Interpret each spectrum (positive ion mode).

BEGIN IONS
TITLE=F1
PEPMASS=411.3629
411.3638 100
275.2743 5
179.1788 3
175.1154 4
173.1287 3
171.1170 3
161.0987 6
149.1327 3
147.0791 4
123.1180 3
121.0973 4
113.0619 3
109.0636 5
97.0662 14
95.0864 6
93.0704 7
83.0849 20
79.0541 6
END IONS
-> Ion formula probably C29H47O+. Confidence 0.90. tR 572 s.
Annotated peaks: 411.3638 = precursor; 275.2743 = C20H35+ (loss of C9H12O); 179.1788 = C13H23+; 171.1170 = C13H15+; 149.1327 = C11H17+; 123.1180 = C9H15+; 95.0864 = C7H11+; 93.0704 = C7H9+; 83.0849 = C6H11+; 79.0541 = C6H7+
Possible structures for C29H46O [M+H]+ (probability): Stigmasta-4,22-dien-3-one, CCC(C=CC(C)C1CCC2C3CCC4=CC(=O)CCC4(C)C3CCC12C)C(C)C: 21%; 4alpha-methyl-5alpha-ergosta-8,14,24(28)-trien-3beta-ol, C=C(CCC(C)C1CC=C2C3=C(CCC21C)C1(C)CCC(O)C(C)C1CC3)C(C)C: 8%; C=C(C)C(C)(C)CCC(C)C1CCC2C3CCC4=CC(=O)CCC4(C)C3CCC12C: 4%; other: 67%

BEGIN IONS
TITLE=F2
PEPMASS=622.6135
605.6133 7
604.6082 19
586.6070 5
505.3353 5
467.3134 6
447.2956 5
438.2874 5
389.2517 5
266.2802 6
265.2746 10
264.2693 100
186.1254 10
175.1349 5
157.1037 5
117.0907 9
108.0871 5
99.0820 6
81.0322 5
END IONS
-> C40H80NO3+; most likely C40H79NO3 as [M+H]+. No structure assigned. Confidence 0.88. tR 572 s.
Annotated peaks: 604.6082 = C40H78NO2+ (loss of H2O); 264.2693 = C18H34N+; 117.0907 = C6H13O2+

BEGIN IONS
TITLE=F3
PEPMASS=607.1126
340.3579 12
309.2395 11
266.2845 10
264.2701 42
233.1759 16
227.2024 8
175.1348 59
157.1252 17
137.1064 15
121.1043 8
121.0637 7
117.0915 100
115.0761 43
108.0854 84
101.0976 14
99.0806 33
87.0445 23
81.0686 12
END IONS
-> Small ions: 115.0761 C6H11O2+, 87.0445 C4H7O2+. tR 576 s.

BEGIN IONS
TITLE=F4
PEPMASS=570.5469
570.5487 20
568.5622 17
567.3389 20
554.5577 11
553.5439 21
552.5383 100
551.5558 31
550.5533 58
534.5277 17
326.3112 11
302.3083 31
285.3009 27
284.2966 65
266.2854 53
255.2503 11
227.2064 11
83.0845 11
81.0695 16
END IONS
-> Composition C35H72NO4+; not identified further. Class: Sphingolipids. Confidence 0.91. tR 576 s.
Annotated peaks: 570.5487 = precursor; 552.5383 = C35H70NO3+ (loss of H2O); 534.5277 = C35H68NO2+ (loss of 2 H2O); 284.2966 = C18H38NO+; 266.2854 = C18H36N+; 81.0695 = C6H9+

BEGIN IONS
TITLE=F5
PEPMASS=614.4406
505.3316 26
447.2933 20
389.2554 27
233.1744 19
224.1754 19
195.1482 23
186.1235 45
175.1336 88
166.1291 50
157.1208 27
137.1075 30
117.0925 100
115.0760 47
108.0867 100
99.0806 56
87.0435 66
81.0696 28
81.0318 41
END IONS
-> Small ions: 137.1075 C8H13N2+, 115.0760 C6H11O2+, 87.0435 C4H7O2+, 81.0696 C6H9+. tR 577 s.

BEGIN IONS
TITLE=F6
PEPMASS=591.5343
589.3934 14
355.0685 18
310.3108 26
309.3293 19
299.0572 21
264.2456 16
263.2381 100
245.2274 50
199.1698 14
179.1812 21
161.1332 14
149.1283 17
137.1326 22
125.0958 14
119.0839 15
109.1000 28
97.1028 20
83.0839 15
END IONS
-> Ion formula probably C38H71O4+. tR 577 s.

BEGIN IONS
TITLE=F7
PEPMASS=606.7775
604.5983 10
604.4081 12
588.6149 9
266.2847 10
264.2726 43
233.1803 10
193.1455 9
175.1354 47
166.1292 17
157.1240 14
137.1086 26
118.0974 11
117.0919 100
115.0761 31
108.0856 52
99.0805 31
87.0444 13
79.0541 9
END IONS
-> Small ions: 137.1086 C8H13N2+, 117.0919 C6H13O2+, 115.0761 C6H11O2+, 87.0444 C4H7O2+, 79.0541 C6H7+. tR 578 s.

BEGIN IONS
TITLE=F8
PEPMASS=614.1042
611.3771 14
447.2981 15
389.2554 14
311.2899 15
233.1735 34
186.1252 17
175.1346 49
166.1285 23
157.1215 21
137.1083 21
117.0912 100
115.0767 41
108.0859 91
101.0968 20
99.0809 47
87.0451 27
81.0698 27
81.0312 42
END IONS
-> Small ions: 137.1083 C8H13N2+, 115.0767 C6H11O2+, 101.0968 C6H13O+, 87.0451 C4H7O2+, 81.0698 C6H9+. tR 578 s.

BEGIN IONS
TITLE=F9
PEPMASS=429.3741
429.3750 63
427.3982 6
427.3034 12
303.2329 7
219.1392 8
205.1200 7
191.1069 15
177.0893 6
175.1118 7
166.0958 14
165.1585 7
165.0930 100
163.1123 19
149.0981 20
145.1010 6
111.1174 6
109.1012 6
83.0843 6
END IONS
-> Composition C29H49O2+; not identified further. A better scan would help confirm this. Much of the strong signal is not assigned to this ion. tR 579 s.

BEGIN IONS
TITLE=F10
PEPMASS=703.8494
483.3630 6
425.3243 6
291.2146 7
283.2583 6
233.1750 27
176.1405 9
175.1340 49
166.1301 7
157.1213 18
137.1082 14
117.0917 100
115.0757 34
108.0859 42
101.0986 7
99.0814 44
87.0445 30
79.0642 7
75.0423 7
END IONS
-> Small ions: 137.1082 C8H13N2+, 117.0917 C6H13O2+, 99.0814 C6H11O+, 87.0445 C4H7O2+. tR 579 s.

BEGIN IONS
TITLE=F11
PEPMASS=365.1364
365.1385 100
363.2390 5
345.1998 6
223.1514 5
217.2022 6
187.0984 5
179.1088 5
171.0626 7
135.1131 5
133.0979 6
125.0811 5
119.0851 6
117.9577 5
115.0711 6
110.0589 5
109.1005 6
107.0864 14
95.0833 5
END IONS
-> Ion formula probably C20H22NaO5+. tR 581 s.

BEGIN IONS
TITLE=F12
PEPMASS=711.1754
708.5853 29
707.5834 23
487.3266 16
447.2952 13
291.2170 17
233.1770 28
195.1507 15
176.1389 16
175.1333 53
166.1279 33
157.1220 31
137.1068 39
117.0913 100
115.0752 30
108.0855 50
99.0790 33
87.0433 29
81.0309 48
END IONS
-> Small ions: 87.0433 C4H7O2+. tR 581 s.

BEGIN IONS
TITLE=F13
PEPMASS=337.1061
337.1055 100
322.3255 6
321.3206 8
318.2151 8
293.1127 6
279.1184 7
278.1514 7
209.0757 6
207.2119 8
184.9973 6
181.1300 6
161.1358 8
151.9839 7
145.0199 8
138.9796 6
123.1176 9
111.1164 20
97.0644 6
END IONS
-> Ion formula probably C18H18NaO5+. A better scan would help confirm this. tR 581 s.

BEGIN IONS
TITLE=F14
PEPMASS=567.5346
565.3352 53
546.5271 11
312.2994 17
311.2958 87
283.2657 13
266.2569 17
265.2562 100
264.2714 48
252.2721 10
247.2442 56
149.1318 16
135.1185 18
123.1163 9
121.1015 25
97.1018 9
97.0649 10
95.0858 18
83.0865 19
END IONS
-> Composition C36H71O4+; not identified further. tR 590 s.

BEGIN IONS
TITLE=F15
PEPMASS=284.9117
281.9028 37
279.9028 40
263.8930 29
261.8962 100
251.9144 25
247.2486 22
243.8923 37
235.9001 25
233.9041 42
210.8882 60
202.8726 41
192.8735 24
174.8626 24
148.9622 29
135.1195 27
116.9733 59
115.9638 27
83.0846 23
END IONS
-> Likely inorganic or metal-containing ion. A better scan would help confirm this. Confidence 0.78. tR 590 s.

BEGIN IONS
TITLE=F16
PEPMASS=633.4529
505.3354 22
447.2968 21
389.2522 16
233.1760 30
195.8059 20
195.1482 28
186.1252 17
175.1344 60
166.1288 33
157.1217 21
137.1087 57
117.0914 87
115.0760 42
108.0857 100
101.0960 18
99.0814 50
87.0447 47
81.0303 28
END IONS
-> Small ions: 137.1087 C8H13N2+, 115.0760 C6H11O2+, 99.0814 C6H11O+, 87.0447 C4H7O2+. tR 591 s.

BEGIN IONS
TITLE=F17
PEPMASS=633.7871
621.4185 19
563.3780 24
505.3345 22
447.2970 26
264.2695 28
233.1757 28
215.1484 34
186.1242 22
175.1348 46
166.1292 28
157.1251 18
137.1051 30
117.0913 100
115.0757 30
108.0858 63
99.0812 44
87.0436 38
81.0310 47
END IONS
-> Small ions: 99.0812 C6H11O+, 87.0436 C4H7O2+. tR 591 s.

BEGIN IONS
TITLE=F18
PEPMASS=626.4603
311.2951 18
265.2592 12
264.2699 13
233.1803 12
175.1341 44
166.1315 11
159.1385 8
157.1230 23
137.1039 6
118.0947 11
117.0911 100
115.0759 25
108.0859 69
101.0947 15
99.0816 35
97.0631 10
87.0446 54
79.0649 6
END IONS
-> Small ions: 99.0816 C6H11O+, 87.0446 C4H7O2+. tR 592 s.

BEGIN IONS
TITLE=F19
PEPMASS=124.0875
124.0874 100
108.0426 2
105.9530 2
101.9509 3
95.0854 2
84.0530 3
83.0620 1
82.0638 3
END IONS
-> Composition C6H10N3+; not identified further. A better scan would help confirm this. tR 595 s.

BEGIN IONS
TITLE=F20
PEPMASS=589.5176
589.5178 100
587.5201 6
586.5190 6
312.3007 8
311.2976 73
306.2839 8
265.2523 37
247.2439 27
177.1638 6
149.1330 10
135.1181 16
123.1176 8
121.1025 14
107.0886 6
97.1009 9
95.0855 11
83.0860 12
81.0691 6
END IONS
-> C36H70NaO4+; most likely C36H70O4 as [M+Na]+. No structure assigned. Class: Fatty Acyls. Confidence 0.74. tR 597 s.
Annotated peaks: 589.5178 = precursor; 247.2439 = C18H31+; 177.1638 = C13H21+; 149.1330 = C11H17+; 135.1181 = C10H15+; 123.1176 = C9H15+; 121.1025 = C9H13+; 97.1009 = C7H13+; 95.0855 = C7H11+; 83.0860 = C6H11+; 81.0691 = C6H9+

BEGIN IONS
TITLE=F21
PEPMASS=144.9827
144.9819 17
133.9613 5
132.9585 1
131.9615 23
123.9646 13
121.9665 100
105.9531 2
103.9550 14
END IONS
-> Likely inorganic or metal-containing ion. Confidence 0.80. tR 599 s.

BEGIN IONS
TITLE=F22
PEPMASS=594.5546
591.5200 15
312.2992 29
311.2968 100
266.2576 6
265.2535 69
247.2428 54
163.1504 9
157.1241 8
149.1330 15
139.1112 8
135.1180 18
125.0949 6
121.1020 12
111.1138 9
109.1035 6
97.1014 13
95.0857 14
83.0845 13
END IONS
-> Composition C38H73O4+; not identified further. The selected precursor is its M+1 isotope peak. Confidence 0.93. tR 599 s.

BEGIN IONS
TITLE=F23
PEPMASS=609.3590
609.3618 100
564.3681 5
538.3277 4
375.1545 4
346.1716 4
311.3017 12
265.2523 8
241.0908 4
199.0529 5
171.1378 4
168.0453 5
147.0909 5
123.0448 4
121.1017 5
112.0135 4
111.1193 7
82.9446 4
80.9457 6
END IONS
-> Small ions: 123.0448 C7H7O2+, 121.1017 C9H13+. tR 599 s.

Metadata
Species: Homo sapiens
Mass spectrometer: maXis
Material: stool
Recent antibiotic use: <1 month
Extract: ethanol extraction
Title: CMI - UVA Fecal Metabolomics 10.11.2018
Repository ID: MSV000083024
